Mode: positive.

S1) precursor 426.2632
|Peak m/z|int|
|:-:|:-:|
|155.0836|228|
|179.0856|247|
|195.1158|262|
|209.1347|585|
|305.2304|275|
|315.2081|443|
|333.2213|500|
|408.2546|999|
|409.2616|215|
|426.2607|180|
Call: The ion is C26H36NO4+. RT 4.7 min.

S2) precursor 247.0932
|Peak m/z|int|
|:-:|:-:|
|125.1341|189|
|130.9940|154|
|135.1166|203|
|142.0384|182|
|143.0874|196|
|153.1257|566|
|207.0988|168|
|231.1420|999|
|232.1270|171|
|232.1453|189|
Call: Low-mass fragments fit 135.1166 C10H15+. Formula: undetermined. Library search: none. RT 4.8 min.

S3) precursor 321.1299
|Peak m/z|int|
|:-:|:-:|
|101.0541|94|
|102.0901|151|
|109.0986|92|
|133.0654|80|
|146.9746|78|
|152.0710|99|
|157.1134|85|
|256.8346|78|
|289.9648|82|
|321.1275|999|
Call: Formula: undetermined. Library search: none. RT 4.8 min.

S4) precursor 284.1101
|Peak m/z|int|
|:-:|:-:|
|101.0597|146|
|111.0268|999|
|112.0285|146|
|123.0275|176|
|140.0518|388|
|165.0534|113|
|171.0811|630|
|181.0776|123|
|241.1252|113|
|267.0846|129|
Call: Ion formula probably C17H18NOS+. RT 4.9 min.

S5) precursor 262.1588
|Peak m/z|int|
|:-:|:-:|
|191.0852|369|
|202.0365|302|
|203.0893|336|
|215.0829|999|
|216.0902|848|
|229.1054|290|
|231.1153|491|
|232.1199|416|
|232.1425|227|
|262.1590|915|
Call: Ion formula probably C19H20N+. Some main peaks are unassigned, so the spectrum may be mixed. RT 4.9 min.

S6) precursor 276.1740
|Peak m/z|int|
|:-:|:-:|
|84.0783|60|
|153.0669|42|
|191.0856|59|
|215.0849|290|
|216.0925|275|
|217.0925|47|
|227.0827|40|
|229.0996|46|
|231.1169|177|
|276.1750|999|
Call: Mass differences fit C2H7N to 231.1169. Ranked ion formulas (unconfirmed): C20H22N+ 0.32. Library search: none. RT 5.0 min.

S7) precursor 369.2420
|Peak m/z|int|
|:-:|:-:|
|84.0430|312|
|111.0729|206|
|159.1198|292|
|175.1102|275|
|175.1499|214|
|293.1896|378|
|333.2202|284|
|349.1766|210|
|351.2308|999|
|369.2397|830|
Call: Ion formula probably C24H33O3+. Some main peaks are unassigned, so the spectrum may be mixed. RT 5.4 min.

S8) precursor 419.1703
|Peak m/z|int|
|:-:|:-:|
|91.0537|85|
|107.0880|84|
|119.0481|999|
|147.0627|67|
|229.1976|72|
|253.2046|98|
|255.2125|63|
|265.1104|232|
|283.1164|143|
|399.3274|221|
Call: Likely formula C22H26O8 ([M+H]+, ion C22H27O8+). This scan alone may not settle the call. RT 5.6 min.
Peak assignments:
  91.0537: C7H7+
  119.0481: C8H7O+
  283.1164: C14H19O6+

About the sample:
Organism: Homo sapiens
MS platform: maXis 4G
Preparation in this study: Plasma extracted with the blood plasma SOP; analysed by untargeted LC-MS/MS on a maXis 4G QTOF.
Material: blood plasma
Clinical group: healthy
Dataset: Nobel twin study blood plasma
MassIVE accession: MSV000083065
